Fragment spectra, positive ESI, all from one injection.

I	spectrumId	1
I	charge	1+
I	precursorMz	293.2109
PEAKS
- [55.0182:13] C3H3O+
- [55.0545:29] C4H7+
- [67.0544:38] C5H7+
- [69.0699:16] C5H9+
- [79.0542:27] C6H7+
- [81.0699:48] C6H9+
- [83.0854:17] C6H11+
- [93.0698:34] C7H9+
- [95.0493:26] C6H7O+ loss of C12H22O2
- [95.0857:44] C7H11+ loss of C11H18O3
- [105.0698:20] C8H9+ loss of C10H20O3
- [107.0854:24] C8H11+ loss of C10H18O3
- [108.0808:68]
- [109.0648:16] C7H9O+ loss of C11H20O2
- [109.1011:18] C8H13+ loss of C10H16O3
- [119.0856:21] C9H11+ loss of C9H18O3
- [121.1014:19] C9H13+ loss of C9H16O3
- [123.0804:18] C8H11O+ loss of C10H18O2
- [131.0853:15] C10H11+ loss of C8H18O3
- [133.1015:16] C10H13+ loss of C8H16O3
- [135.1169:13] C10H15+ loss of C8H14O3
- [137.0957:13] C9H13O+ loss of C9H16O2
- [145.1010:18] C11H13+ loss of C7H16O3
- [150.0917:14]
- [151.1117:50] C10H15O+ loss of C8H14O2
- [168.1018:100]
- [275.2000:60] C18H27O2+ loss of H2O
- [293.2116:69] precursor
$$$$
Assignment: Ion formula C18H29O3+; adduct and structure open. Likely class: Fatty Acyls. Estimated probability 1.00. tR 5.1 min.

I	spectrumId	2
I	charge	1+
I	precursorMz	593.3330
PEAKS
- [55.0544:4]
- [81.0582:2]
- [83.0856:4] C6H11+
- [136.0761:14] C8H10NO+
- [164.0704:14] C9H10NO2+
- [166.0867:3]
- [171.2059:3]
- [180.1021:9] C10H14NO2+
- [211.1230:19] C14H15N2+
- [212.1305:10] C14H16N2+•
- [216.2430:3]
- [225.1383:13] C15H17N2+
- [265.1330:5] C17H17N2O+
- [269.1284:5] C16H17N2O2+
- [270.1349:6]
- [271.1436:7] C16H19N2O2+
- [284.1498:4] C14H22NO5+
- [285.1598:45] C17H21N2O2+
- [325.1537:3]
- [343.1645:64] C19H23N2O4+
- [344.1723:100] C19H24N2O4+•
- [345.1707:3]
- [436.5130:3]
- [468.2496:22] C26H34N3O5+ loss of C7H11NO
- [469.2548:13]
- [473.9564:3]
- [526.8503:3]
- [593.3324:86] precursor
$$$$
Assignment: Likely formula C33H44N4O6 ([M+H]+, ion C33H45N4O6+). Likely class: Tetrapyrroles and derivatives. Estimated probability 0.74. tR 5.1 min.
Chance of each structure for C33H44N4O6 [M+H]+: CCC1=C(C)C(CC2=NC(=Cc3[nH]c(CC4NC(=O)C(C)C4CC)c(C)c3CCC(=O)O)C(CCC(=O)O)=C2C)NC1=O (in silico) (17%); not listed (83%)

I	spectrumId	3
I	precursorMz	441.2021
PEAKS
- [55.0545:3]
- [70.0651:3]
- [72.0808:3]
- [79.0541:4] C6H7+
- [81.0699:6] C6H9+
- [84.0807:16] C5H10N+
- [89.0385:5] C7H5+
- [93.0700:3]
- [105.0698:4] C8H9+
- [107.0855:3]
- [117.0334:19] C8H5O+
- [130.0864:4]
- [137.0597:7] C8H9O2+
- [145.0285:51] C9H5O2+
- [145.1012:4]
- [147.1136:4]
- [149.0600:7] C9H9O2+
- [157.1006:3]
- [177.0547:100] C10H9O3+ feruloyl acylium
- [265.1548:29] C14H21N2O3+ loss of C10H8O3
- [291.1335:4]
- [351.2314:5]
- [352.2330:3]
- [369.2403:9]
- [370.2468:4]
- [387.2522:13]
- [388.2549:9]
- [423.2851:6]
$$$$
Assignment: Likely Diferuloyl putrescine, COc1cc(C=CC(=O)NCCCCNC(=O)C=Cc2ccc(O)c(OC)c2)ccc1O (C24H28N2O6, [M+H]+). Likely class: Cinnamic acids and derivatives. Estimated probability 0.82. tR 5.1 min.
Chance of each structure for C24H28N2O6 [M+H]+: Diferuloyl putrescine, COc1cc(C=CC(=O)NCCCCNC(=O)C=Cc2ccc(O)c(OC)c2)ccc1O (82%); not listed (18%)

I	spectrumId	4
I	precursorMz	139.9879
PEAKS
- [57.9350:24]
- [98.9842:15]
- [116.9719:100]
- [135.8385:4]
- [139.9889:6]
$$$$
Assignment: Likely inorganic or metal-containing ion. Estimated probability 0.80. tR 5.2 min.

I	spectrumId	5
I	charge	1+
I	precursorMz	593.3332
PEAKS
- [55.0544:7] C4H7+
- [83.9421:3]
- [100.1205:4]
- [120.0811:4]
- [121.0886:4]
- [136.0759:13] C8H10NO+
- [164.0706:14] C9H10NO2+
- [180.1026:4]
- [211.1229:17] C14H15N2+
- [212.1310:11] C14H16N2+•
- [225.1382:10] C15H17N2+
- [269.1277:5] C16H17N2O2+
- [270.1354:7]
- [271.1436:8] C16H19N2O2+
- [283.1439:9] C17H19N2O2+
- [285.1602:44] C17H21N2O2+
- [343.1655:56] C19H23N2O4+
- [344.1725:100] C19H24N2O4+•
- [468.2485:15] C26H34N3O5+ loss of C7H11NO
- [469.2561:8]
- [474.9753:4]
- [573.2967:4]
- [593.3339:96] precursor
$$$$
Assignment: Likely formula C33H44N4O6 ([M+H]+, ion C33H45N4O6+). Likely class: Tetrapyrroles and derivatives. Estimated probability 0.74. tR 5.2 min.
Chance of each structure for C33H44N4O6 [M+H]+: CCC1=C(C)C(CC2=NC(=Cc3[nH]c(CC4NC(=O)C(C)C4CC)c(C)c3CCC(=O)O)C(CCC(=O)O)=C2C)NC1=O (in silico) (17%); not listed (83%)

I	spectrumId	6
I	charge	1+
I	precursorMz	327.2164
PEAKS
- [55.0545:39] C4H7+
- [67.0543:44] C5H7+
- [69.0699:21] C5H9+
- [79.0542:45] C6H7+
- [81.0700:62] C6H9+
- [93.0700:60] C7H9+
- [95.0857:52] C7H11+
- [97.1011:27] C7H13+
- [105.0700:42] C8H9+
- [107.0854:46] C8H11+
- [109.1011:28] C8H13+
- [119.0854:44] C9H11+
- [121.1015:42] C9H13+
- [123.0805:32] C8H11O+
- [125.0961:21] C8H13O+
- [131.0860:34] C10H11+ loss of C8H20O5
- [133.1013:29] C10H13+ loss of C8H18O5
- [145.1013:40] C11H13+ loss of C7H18O5
- [147.1165:32] C11H15+ loss of C7H16O5
- [157.1013:25] C12H13+ loss of C6H18O5
- [159.1170:49] C12H15+ loss of C6H16O5
- [161.1321:31] C12H17+ loss of C6H14O5
- [171.1171:26] C13H15+ loss of C5H16O5
- [185.1326:29]
- [253.1949:100]
- [273.1852:36] C18H25O2+ loss of 3 H2O
- [281.2262:21]
- [291.1945:72] C18H27O3+ loss of 2 H2O
$$$$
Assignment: Ion formula C18H31O5+; adduct and structure open. This scan alone may not settle the call. Estimated probability 0.96. tR 5.2 min.

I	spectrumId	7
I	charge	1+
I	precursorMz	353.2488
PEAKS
- [55.0545:10] C4H7+
- [69.0699:8] C5H9+
- [79.0542:8] C6H7+
- [81.0699:17] C6H9+
- [93.0699:12] C7H9+
- [95.0855:10] C7H11+
- [105.0700:9] C8H9+
- [107.0856:10] C8H11+
- [109.1009:7] C8H13+
- [119.0858:8] C9H11+
- [129.0699:12] C10H9+
- [131.0857:9] C10H11+
- [143.0857:11] C11H11+
- [145.1013:10] C11H13+
- [155.0855:11] C12H11+ loss of C12H22O2
- [157.1011:12] C12H13+ loss of C12H20O2
- [169.1011:13] C13H13+ loss of C11H20O2
- [170.1092:9] C13H14+•
- [171.1168:7] C13H15+ loss of C11H18O2
- [183.1168:10] C14H15+ loss of C10H18O2
- [197.1325:12] C15H17+ loss of C9H16O2
- [209.1323:10] C16H17+ loss of C8H16O2
- [211.1483:21] C16H19+ loss of C8H14O2
- [237.1641:7] C18H21+ loss of C6H12O2
- [253.1591:8] C18H21O+ loss of C6H12O
- [271.1699:9] C18H23O2+ loss of C6H10
- [335.2375:16] C24H31O+ loss of H2O
- [353.2474:100] precursor
$$$$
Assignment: Ion formula C24H33O2+; adduct and structure open. This scan alone may not settle the call. Estimated probability 0.96. tR 5.3 min.

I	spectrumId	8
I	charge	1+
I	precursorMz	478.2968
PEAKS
- [60.0809:7] C3H10N+
- [67.0543:5] C5H7+
- [79.0541:4]
- [81.0698:7] C6H9+
- [86.0964:19] C5H12N+
- [93.0698:7] C7H9+
- [95.0854:7] C7H11+
- [104.1070:100] C5H14NO+
- [105.0695:10] C8H9+
- [107.0858:5] C8H11+
- [108.0482:3]
- [119.0857:6] C9H11+
- [121.1010:4] C9H13+
- [124.0428:30] C3H10NO2S+
- [125.0002:12]
- [131.0857:4] C10H11+
- [145.1014:6] C11H13+
- [147.1172:3]
- [159.1168:5] C12H15+
- [161.1321:4] C12H17+
- [184.0734:22] C9H12O4+•
- [185.1321:5] C14H17+
- [199.1487:6] C15H19+
- [213.1641:4] C16H21+
- [319.2402:6]
- [337.2518:12] C24H33O+ loss of C3H11NO3S
- [460.2863:18] C27H42NO3S+ loss of H2O
- [478.2953:14] precursor
$$$$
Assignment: Likely formula C27H43NO4S ([M+H]+, ion C27H44NO4S+). This scan alone may not settle the call. Estimated probability 0.71. tR 5.3 min.
Chance of each structure for C27H43NO4S [M+H]+: CSCCNC(=O)CCC(C)C1CCC2C3C(=O)CC4CC(O)CCC4(C)C3CC(=O)C12C (in silico) (10%); not listed (90%)

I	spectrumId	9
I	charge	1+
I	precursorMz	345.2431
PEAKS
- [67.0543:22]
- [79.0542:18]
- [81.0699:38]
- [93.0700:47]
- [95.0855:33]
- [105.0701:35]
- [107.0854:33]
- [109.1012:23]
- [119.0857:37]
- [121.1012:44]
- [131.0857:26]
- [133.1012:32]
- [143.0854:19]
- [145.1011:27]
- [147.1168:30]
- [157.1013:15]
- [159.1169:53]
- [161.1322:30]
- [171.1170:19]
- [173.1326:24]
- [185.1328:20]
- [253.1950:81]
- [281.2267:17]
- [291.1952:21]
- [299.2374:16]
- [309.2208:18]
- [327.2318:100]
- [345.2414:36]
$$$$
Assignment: Precursor loses H2O to 327.2318, CH2O2 to 299.2374, CH2O2 + H2O to 281.2267. Small ions: 173.1326 C13H17+, 171.1170 C13H15+, 161.1322 C12H17+, 159.1169 C12H15+, 157.1013 C12H13+, 147.1168 C11H15+, 145.1011 C11H13+, 143.0854 C11H11+, 133.1012 C10H13+, 131.0857 C10H11+, 121.1012 C9H13+, 119.0857 C9H11+, 109.1012 C8H13+, 107.0854 C8H11+, 105.0701 C8H9+, 95.0855 C7H11+, 93.0700 C7H9+, 81.0699 C6H9+, 79.0542 C6H7+, 67.0543 C5H7+. No confident formula. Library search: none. tR 5.3 min.

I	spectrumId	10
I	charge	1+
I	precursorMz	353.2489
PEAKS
- [55.0545:11] C4H7+
- [67.0544:9] C5H7+
- [69.0699:10] C5H9+
- [81.0699:22] C6H9+
- [93.0699:16] C7H9+
- [95.0855:16] C7H11+
- [105.0701:15] C8H9+
- [107.0853:15] C8H11+
- [109.1011:7] C8H13+
- [119.0859:9] C9H11+
- [121.1014:10] C9H13+
- [129.0699:9] C10H9+
- [131.0861:13] C10H11+
- [133.1013:9] C10H13+
- [143.0855:13] C11H11+
- [145.1015:11] C11H13+
- [155.0858:9] C12H11+ loss of C12H22O2
- [157.1012:19] C12H13+ loss of C12H20O2
- [159.1170:14] C12H15+ loss of C12H18O2
- [169.1004:15] C13H13+ loss of C11H20O2
- [171.1176:9] C13H15+ loss of C11H18O2
- [183.1173:15] C14H15+ loss of C10H18O2
- [197.1318:14] C15H17+ loss of C9H16O2
- [209.1329:8] C16H17+ loss of C8H16O2
- [211.1477:15] C16H19+ loss of C8H14O2
- [237.1642:7] C18H21+ loss of C6H12O2
- [335.2364:15] C24H31O+ loss of H2O
- [353.2479:100] precursor
$$$$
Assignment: Ion formula probably C24H33O2+. Likely class: Steroids and steroid derivatives. Possibly formed in the source. Estimated probability 0.81. tR 5.3 min.

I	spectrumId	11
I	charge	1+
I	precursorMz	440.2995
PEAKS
- [67.0541:10] C5H7+
- [79.0543:11] C6H7+
- [81.0697:17] C6H9+
- [89.0383:10] C7H5+
- [91.0542:18] C7H7+
- [93.0697:9] C7H9+
- [95.0854:24] C7H11+
- [105.0698:14] C8H9+
- [107.0856:11] C8H11+
- [117.0334:23] C8H5O+
- [119.0853:10] C9H11+
- [131.0854:11] C10H11+
- [143.0857:12] C11H11+
- [145.0285:62] C9H5O2+
- [145.1009:13] C11H13+
- [155.0706:13] C8H11O3+
- [157.1011:9] C12H13+
- [169.1011:11] C13H13+
- [177.0547:85] C10H9O3+
- [197.1321:12] C15H17+
- [209.1331:11] C16H17+
- [261.1479:10]
- [308.0674:15]
- [333.2191:9]
- [351.2312:20] C24H31O2+ loss of H11NO4
- [369.2424:100] C24H33O3+ loss of H9NO3
- [387.2530:62] C24H35O4+ loss of 2 H2O + NH3
- [405.2637:13] C24H37O5+ loss of H2O + NH3
$$$$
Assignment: Likely formula C24H38O6 ([M+NH4]+, ion C24H42NO6+). This scan alone may not settle the call. Estimated probability 0.86. tR 5.4 min.
Chance of each structure for C24H38O6 [M+NH4]+: CC(C=CC(=O)O)C1CCC2C3C(O)C(O)C4CC(O)CCC4(C)C3CC(O)C12C (12%); CC(CCC(=O)O)C1CCC2C3C(O)CC4CC(=O)C(O)CC4(C)C3CC(O)C12C (4%); CC(CCC(=O)O)C1CCC2C3C(O)CC4CC(O)CCC4(C)C3(O)CC(=O)C12C (4%); CC(CCC(=O)O)C1CCC2C3C(O)CC4CC(O)CCC4(C)C3C(O)C(=O)C12C (3%); Monoketocholic acid, CC(CCC(=O)O)C1CCC2C3C(O)CC4CC(O)CC(=O)C4(C)C3CC(O)C12C (3%); not listed (74%)

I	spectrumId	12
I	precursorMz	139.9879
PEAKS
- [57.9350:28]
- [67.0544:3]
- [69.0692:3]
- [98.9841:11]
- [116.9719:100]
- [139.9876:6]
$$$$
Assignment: Likely inorganic or metal-containing ion. Estimated probability 0.80. tR 5.4 min.

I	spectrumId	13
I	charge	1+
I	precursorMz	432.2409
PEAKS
- [55.0543:6] C4H7+
- [67.0542:9] C5H7+
- [69.0700:8] C5H9+
- [70.0652:6] C4H8N+
- [71.0857:4] C5H11+
- [79.0542:4] C6H7+
- [81.0699:14] C6H9+
- [91.0616:6]
- [93.0699:10] C7H9+
- [95.0488:5] C6H7O+
- [95.0857:10] C7H11+
- [100.0215:89] C4H6NS+
- [105.0702:7] C8H9+
- [107.0857:5] C8H11+
- [109.1008:9] C8H13+
- [114.0659:7]
- [118.0323:8] C4H8NOS+
- [118.0861:6] C5H12NO2+
- [120.0655:7] C4H10NO3+
- [125.0964:5] C8H13O+
- [131.0855:5] C10H11+
- [132.0116:4] C4H6NO2S+
- [146.0270:100] C5H8NO2S+
- [159.1168:6] C12H15+
- [293.2106:17] C18H29O3+ loss of C3H9NO3S
- [300.1260:7] C14H22NO4S+ loss of C7H16O2
- [414.2296:19] C21H36NO5S+ loss of H2O
- [432.2359:22]
$$$$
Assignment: Ion formula probably C21H38NO6S+. This scan alone may not settle the call. Estimated probability 0.66. tR 5.4 min.

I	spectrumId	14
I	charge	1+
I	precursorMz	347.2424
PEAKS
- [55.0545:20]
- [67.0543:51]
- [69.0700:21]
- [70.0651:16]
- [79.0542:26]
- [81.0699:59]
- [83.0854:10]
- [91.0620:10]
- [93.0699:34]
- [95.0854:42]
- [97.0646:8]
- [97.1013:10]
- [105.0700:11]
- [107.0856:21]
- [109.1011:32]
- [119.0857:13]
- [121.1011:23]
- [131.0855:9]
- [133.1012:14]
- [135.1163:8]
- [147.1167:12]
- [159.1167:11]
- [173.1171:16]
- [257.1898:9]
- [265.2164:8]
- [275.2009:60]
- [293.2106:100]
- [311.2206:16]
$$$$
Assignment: Precursor loses 2 H2O to 311.2206, 3 H2O to 293.2106. Small ions: 173.1171 C9H17O3+, 147.1167 C11H15+, 135.1163 C10H15+, 133.1012 C10H13+, 131.0855 C10H11+, 121.1011 C9H13+, 119.0857 C9H11+, 109.1011 C8H13+, 107.0856 C8H11+, 105.0700 C8H9+, 97.1013 C7H13+, 97.0646 C6H9O+, 95.0854 C7H11+, 93.0699 C7H9+, 83.0854 C6H11+, 81.0699 C6H9+, 79.0542 C6H7+, 70.0651 C4H8N+, 69.0700 C5H9+, 67.0543 C5H7+, 55.0545 C4H7+. No confident formula. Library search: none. tR 5.4 min.

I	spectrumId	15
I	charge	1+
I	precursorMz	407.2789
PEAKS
- [55.0545:10] C4H7+
- [79.0542:9] C6H7+
- [81.0699:18] C6H9+
- [93.0698:16] C7H9+
- [95.0855:21] C7H11+
- [105.0697:17] C8H9+
- [107.0854:18] C8H11+
- [109.1013:8] C8H13+
- [119.0858:14] C9H11+
- [121.1011:9] C9H13+
- [131.0858:11] C10H11+
- [133.1014:11] C10H13+
- [135.1170:10] C10H15+
- [145.1013:23] C11H13+
- [147.1171:17] C11H15+
- [157.1013:20] C12H13+
- [159.1167:17] C12H15+
- [171.1167:12] C13H15+
- [173.1324:10] C13H17+
- [197.1326:8] C15H17+
- [199.1484:10] C15H19+
- [211.1478:9] C16H19+ loss of C8H20O5
- [213.1635:14] C16H21+ loss of C8H18O5
- [325.2524:15] C23H33O+ loss of CH6O4
- [335.2364:23] C24H31O+ loss of H8O4
- [353.2474:86] C24H33O2+ loss of 3 H2O
- [371.2577:100] C24H35O3+ loss of 2 H2O
- [389.2684:31] C24H37O4+ loss of H2O
$$$$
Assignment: [M+H]+ of C24H38O5; a weak lead is CC(CCC(=O)O)C1CCC2C3C(=O)C(O)C4CC(O)CCC4(C)C3CCC12C or something close to it. Likely class: Steroids and steroid derivatives. Estimated probability 0.54. tR 5.4 min.
Chance of each structure for C24H38O5 [M+H]+: 3alpha,12beta-Dihydroxy-11-oxo-5beta-cholan-24-oic Acid, CC(CCC(=O)O)C1CCC2C3CCC4CC(O)CCC4(C)C3C(=O)C(O)C12C (9%); 3-alpha-7-beta-12-keto, CC(CCC(=O)O)C1CCC2C3C(O)CC4CC(O)CCC4(C)C3CC(=O)C12C (9%); 3alpha,9alpha-Dihydroxy-11-oxo-5beta-cholan-24-oic Acid, CC(CCC(=O)O)C1CCC2C3CCC4CC(O)CCC4(C)C3(O)C(=O)CC12C (7%); CC(CCC(=O)O)C1CCC2C3C(=O)C(O)C4CC(O)CCC4(C)C3CCC12C (6%); CC(CCC(=O)O)C1CCC2C3C(O)CC4CC(O)CCC4(C)C3C(=O)CC12C (5%); not listed (64%)

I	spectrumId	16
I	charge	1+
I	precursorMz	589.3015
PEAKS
- [70.0650:6] C4H8N+
- [105.0703:5] C8H9+
- [134.0962:3]
- [173.1079:4] C11H13N2+
- [211.1226:7] C14H15N2+
- [299.1395:7] C17H19N2O3+
- [301.1531:7]
- [318.1600:20] C20H20N3O+
- [326.0983:4]
- [331.1671:11] C21H21N3O+•
- [332.1753:9] C21H22N3O+
- [333.1835:47] C21H23N3O+•
- [346.1911:100] C22H24N3O+
- [348.2065:31] C22H26N3O+
- [386.1833:4]
- [392.1969:11] C23H26N3O3+ loss of C10H15NO3
- [404.2002:4]
- [405.2029:8] C21H29N2O6+ loss of C12H12N2
- [406.2124:26] C24H28N3O3+ loss of C9H13NO3
- [421.2375:9]
- [464.2180:87] C26H30N3O5+ loss of C7H11NO
- [464.2810:8] C29H38NO4+ loss of C4H3N3O2
- [465.2259:51]
- [466.2318:5]
- [589.3008:92] precursor
$$$$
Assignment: Likely formula C33H40N4O6 ([M+H]+, ion C33H41N4O6+). Estimated probability 0.85. tR 5.4 min.
Chance of each structure for C33H40N4O6 [M+H]+: CC=C1C(=CC2=NC(=Cc3[nH]c(CC4NC(=O)C(CC)=C4C)c(C)c3CCC(=O)O)C(CCC(=O)O)=C2C)NC(=O)C1C (in silico) (10%); not listed (90%)

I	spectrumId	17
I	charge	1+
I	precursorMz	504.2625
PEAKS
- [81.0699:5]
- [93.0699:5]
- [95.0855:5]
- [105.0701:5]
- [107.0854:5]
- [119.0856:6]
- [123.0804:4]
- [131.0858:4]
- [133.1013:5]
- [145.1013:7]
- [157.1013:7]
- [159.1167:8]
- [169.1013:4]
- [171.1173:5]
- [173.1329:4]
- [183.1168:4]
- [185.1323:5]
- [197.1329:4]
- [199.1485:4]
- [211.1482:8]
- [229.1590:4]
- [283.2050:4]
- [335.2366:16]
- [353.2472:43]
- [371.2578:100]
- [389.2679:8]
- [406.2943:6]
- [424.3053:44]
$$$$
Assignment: Ion formula probably C24H42NO8S+. tR 5.4 min.

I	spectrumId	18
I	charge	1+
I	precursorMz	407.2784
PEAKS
- [67.0543:17] C5H7+
- [81.0699:21] C6H9+
- [93.0700:19] C7H9+
- [95.0854:24] C7H11+
- [105.0699:19] C8H9+
- [107.0855:28] C8H11+
- [109.1012:12] C8H13+
- [119.0859:22] C9H11+
- [121.1011:13] C9H13+
- [131.0857:17] C10H11+
- [133.1011:14] C10H13+
- [135.1167:10] C10H15+
- [143.0854:13] C11H11+
- [145.1012:21] C11H13+
- [147.1174:18] C11H15+
- [157.1009:18] C12H13+
- [159.1169:21] C12H15+
- [171.1169:14] C13H15+
- [183.1167:10] C14H15+
- [197.1329:16] C15H17+
- [199.1487:12] C15H19+
- [213.1633:17] C16H21+ loss of C8H18O5
- [325.2519:15] C23H33O+ loss of CH6O4
- [335.2373:19] C24H31O+ loss of H8O4
- [353.2470:66] C24H33O2+ loss of 3 H2O
- [371.2575:100] C24H35O3+ loss of 2 H2O
- [372.2611:10]
- [389.2686:29] C24H37O4+ loss of H2O
$$$$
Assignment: Likely formula C24H38O5 ([M+H]+, ion C24H39O5+). Estimated probability 0.85. tR 5.5 min.
Chance of each structure for C24H38O5 [M+H]+: CC(CCC(=O)O)C1CCC2C3C(=O)C(O)C4CC(O)CCC4(C)C3CCC12C (5%); 3alpha,12beta-Dihydroxy-11-oxo-5beta-cholan-24-oic Acid, CC(CCC(=O)O)C1CCC2C3CCC4CC(O)CCC4(C)C3C(=O)C(O)C12C (4%); CC(CCC(=O)O)C1CCC2C3C(=O)CC4CC(O)CCC4(C)C3C(O)CC12C (3%); CC12CCC(O)CC1C(=O)CC1C2CCC2(C)C(C(CO)CCC(=O)O)CCC12 (in silico) (3%); not listed (85%)

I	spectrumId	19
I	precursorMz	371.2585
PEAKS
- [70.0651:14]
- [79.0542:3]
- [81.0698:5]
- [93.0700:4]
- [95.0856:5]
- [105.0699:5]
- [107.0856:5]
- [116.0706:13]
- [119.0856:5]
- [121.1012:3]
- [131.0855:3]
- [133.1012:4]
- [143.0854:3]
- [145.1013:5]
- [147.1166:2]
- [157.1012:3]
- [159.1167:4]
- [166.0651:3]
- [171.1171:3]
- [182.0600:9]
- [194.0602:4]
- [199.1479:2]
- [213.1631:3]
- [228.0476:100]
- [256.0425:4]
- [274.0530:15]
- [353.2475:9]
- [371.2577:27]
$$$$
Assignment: Small ions: 116.0706 C5H10NO2+, 105.0699 C8H9+, 95.0856 C7H11+, 70.0651 C4H8N+. No confident formula. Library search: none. tR 5.5 min.

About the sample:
Sample origin: Mus musculus
Acquired on: Q Exactive
Study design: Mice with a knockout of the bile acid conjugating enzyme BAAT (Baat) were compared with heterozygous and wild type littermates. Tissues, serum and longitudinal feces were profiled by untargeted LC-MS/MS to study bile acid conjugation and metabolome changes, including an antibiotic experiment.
Extract: 70% methanol
Genotype: Baat knockout
Material: feces
Dataset: BAAT knockout mouse metabolome
